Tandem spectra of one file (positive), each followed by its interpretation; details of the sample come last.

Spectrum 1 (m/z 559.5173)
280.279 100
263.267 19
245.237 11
Ion formula probably C36H67N2O2+. This scan alone may not settle the call. Some main peaks are unassigned, so the spectrum may be mixed. It comes off at 1262 s.

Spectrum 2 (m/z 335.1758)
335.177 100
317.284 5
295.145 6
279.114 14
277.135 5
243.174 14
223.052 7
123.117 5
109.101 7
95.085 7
Mass differences fit C4H8 to 279.114. Ion formula probably C20H28ClO2+. Confidence 0.59. It comes off at 1252 s.

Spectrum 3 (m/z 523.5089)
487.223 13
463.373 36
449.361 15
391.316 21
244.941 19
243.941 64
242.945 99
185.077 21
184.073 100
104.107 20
Fragments with one fitting formula: 104.107 C5H14NO+. Commonly read as 104.107 (choline), though other structures fit. No formula scored well. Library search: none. It comes off at 1278 s.

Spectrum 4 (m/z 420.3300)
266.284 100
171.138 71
Ion formula probably C22H46NO6+. Confidence 0.65. It comes off at 1298 s.

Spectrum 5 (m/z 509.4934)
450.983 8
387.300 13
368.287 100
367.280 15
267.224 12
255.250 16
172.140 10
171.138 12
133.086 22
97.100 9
Ion formula probably C32H63N2O2+. The selected precursor is its M+2 isotope peak. It comes off at 1244 s.

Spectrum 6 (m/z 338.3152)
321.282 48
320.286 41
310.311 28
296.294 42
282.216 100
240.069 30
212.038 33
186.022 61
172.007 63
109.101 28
Fragments with one fitting formula: 109.101 C8H13+. No formula scored well. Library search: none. It comes off at 1263 s.

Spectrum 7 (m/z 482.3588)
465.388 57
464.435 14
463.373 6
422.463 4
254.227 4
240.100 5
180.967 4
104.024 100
The ion is C24H53NO6P+. This scan alone may not settle the call. It comes off at 1252 s.

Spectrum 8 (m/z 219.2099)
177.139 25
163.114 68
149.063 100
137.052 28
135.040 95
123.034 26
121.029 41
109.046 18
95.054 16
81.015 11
The ion is C16H27+. This scan alone may not settle the call. Some main peaks are unassigned, so the spectrum may be mixed. It comes off at 1230 s.

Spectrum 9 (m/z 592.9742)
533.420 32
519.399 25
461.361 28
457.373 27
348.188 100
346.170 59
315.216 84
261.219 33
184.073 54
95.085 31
Fragments with one fitting formula: 95.085 C7H11+. No formula scored well. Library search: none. It comes off at 1301 s.

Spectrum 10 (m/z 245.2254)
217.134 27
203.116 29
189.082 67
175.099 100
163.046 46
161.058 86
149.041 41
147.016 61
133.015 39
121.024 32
No formula scored well. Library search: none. It comes off at 1269 s.

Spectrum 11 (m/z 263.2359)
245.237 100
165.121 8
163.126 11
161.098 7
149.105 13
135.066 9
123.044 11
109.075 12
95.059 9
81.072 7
The ion is C18H31O+. This scan alone may not settle the call. Some main peaks are unassigned, so the spectrum may be mixed. It comes off at 1257 s.

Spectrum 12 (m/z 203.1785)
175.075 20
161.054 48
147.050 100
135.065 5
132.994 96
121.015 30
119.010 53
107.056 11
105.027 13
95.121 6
The ion is C15H23+. This scan alone may not settle the call. Some main peaks are unassigned, so the spectrum may be mixed. It comes off at 1283 s.

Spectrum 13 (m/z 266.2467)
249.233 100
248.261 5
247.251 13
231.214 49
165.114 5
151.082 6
Ion formula probably C17H32NO+. Some main peaks are unassigned, so the spectrum may be mixed. It comes off at 1261 s.

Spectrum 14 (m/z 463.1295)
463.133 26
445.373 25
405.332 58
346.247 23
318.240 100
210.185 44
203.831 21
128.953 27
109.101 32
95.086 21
Fragments with one fitting formula: 109.101 C8H13+, 95.086 C7H11+. No formula scored well. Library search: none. It comes off at 1236 s.

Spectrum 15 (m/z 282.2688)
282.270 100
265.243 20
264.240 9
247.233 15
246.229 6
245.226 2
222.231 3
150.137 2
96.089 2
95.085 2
Mass differences fit NH3 to 265.243, H2O + NH3 to 247.233. No formula scored well. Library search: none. It comes off at 1269 s.

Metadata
Sample origin: Homo sapiens
Acquired on: LTQ Orbitrap Velos
Time: 18 hours
Material: Calu-3 2B4 cells
Method: lipidomics, positive mode
Treatment: MERS-CoV expressing RFP infection
Study: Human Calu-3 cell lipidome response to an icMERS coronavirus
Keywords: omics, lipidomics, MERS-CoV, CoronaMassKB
